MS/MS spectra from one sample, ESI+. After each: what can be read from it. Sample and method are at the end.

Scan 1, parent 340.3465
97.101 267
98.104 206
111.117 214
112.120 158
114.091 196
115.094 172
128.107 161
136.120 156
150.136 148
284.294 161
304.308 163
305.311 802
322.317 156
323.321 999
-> Precursor loses NH3 to 323.321. Fragments with one fitting formula: 128.107 C7H14NO+, 114.091 C6H12NO+, 111.117 C8H15+, 97.101 C7H13+. Elutes at 13.8 min.

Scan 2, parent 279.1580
149.023 999 C8H5O3+
-> Ion C16H23O4+, likely [M+H]+ of C16H22O4; structure open. Likely class: Benzene and substituted derivatives. (p = 0.90). Elutes at 13.8 min.
Chance of each structure for C16H22O4 [M+H]+: Dibutyl phthalate, CCCCOC(=O)c1ccccc1C(=O)OCCCC, p=30%; Octyl hydrogen phthalate, CCCCCCCCOC(=O)c1ccccc1C(=O)O, p=6%; Diisobutyl phthalate, CC(C)COC(=O)c1ccccc1C(=O)OCC(C)C, p=4%; not listed, p=60%

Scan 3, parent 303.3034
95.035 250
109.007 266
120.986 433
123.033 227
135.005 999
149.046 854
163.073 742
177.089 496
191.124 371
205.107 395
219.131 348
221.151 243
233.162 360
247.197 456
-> Ion formula C22H39+; adduct and structure open. A better scan would help confirm this. Much of the strong signal is not assigned to this ion. Elutes at 13.8 min.

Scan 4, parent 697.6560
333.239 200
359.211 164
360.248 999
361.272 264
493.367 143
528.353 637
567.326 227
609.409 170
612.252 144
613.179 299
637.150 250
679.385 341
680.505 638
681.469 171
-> Ion formula C44H86N2NaO2+; adduct and structure open. This ion alone may not settle the call. Much of the strong signal is not assigned to this ion. Elutes at 13.8 min.

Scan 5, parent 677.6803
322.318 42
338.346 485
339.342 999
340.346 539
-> Ion formula probably C44H87N2O2+. What was isolated is the M+2 isotope of that ion. Elutes at 13.9 min.

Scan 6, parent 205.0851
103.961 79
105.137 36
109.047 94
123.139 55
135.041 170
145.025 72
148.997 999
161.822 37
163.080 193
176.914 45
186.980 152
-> Ion formula C12H13O3+; adduct and structure open. A better scan would help confirm this. Much of the strong signal is not assigned to this ion. Elutes at 14.0 min.

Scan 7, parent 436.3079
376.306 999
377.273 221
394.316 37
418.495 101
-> Candidate ion formulas, none certain: C22H46NO5S+ (score 0.32, explains 40%). Elutes at 14.0 min.

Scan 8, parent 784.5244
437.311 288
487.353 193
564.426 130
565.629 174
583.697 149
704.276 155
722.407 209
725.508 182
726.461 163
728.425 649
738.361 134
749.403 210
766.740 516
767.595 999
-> Ion formula probably C48H70N3O6+. This ion alone may not settle the call. Much of the strong signal is not assigned to this ion. Elutes at 14.1 min.

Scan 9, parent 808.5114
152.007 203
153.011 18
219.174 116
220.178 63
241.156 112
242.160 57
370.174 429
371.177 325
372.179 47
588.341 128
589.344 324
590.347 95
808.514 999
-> Ion formula probably C48H69N3NaO6+. What was isolated is the M+2 isotope of that ion. (p = 0.70). Elutes at 14.1 min.

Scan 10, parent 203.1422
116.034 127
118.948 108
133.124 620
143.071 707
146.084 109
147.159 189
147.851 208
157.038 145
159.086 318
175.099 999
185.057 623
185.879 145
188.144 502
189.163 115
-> Unassigned. Elutes at 14.2 min.

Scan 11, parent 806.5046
152.006 60 C3H3N3NaO3+
219.174 46 C15H23O+
241.156 46 C15H22NaO+
370.173 213 C18H25N3NaO4+
588.340 159
806.507 999 precursor
-> Tentatively CC(C)Cc1cc(Cn2c(=O)n(Cc3cc(CC(C)C)c(O)c(C(C)(C)C)c3)c(=O)n(Cc3cc(CC(C)C)c(O)c(C(C)(C)C)c3)c2=O)cc(C(C)(C)C)c1O or a related isomer (C48H69N3O6, [M+Na]+). Likely class: Benzene and substituted derivatives. (p = 0.51). Elutes at 14.2 min.
Chance of each structure for C48H69N3O6 [M+Na]+: Irganox 3114, CC(C)(C)c1cc(Cn2c(=O)n(Cc3cc(C(C)(C)C)c(O)c(C(C)(C)C)c3)c(=O)n(Cc3cc(C(C)(C)C)c(O)c(C(C)(C)C)c3)c2=O)cc(C(C)(C)C)c1O, p=30%; CC(C)Cc1cc(Cn2c(=O)n(Cc3cc(CC(C)C)c(O)c(C(C)(C)C)c3)c(=O)n(Cc3cc(CC(C)C)c(O)c(C(C)(C)C)c3)c2=O)cc(C(C)(C)C)c1O, p=3%; not listed, p=67%

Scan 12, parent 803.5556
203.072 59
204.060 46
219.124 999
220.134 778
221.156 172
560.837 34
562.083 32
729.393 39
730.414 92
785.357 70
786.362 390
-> Ion formula probably C48H73N4O6+. What was isolated is the M+2 isotope of that ion. Elutes at 14.2 min.

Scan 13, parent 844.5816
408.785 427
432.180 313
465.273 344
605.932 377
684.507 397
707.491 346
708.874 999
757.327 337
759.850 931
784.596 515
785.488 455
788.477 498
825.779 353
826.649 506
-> Ion formula probably C49H83NO8P+. Much of the strong signal is not assigned to this ion. Elutes at 14.3 min.

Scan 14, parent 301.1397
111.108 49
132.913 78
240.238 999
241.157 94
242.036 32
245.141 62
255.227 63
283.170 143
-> Ion formula probably C16H22NaO4+. A better scan would help confirm this. Elutes at 14.3 min.

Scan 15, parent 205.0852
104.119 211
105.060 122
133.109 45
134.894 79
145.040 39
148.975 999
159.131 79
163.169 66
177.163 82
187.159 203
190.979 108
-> Ion formula C12H13O3+; adduct and structure open. A better scan would help confirm this. Much of the strong signal is not assigned to this ion. Elutes at 14.4 min.

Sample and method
Sample origin: Homo sapiens
Instrument: LTQ Velos ETD
Run details: clinical group: undiagnosed disease patient or family member; material: cerebrospinal fluid; method: lipidomics LC-MS/MS positive mode
Title: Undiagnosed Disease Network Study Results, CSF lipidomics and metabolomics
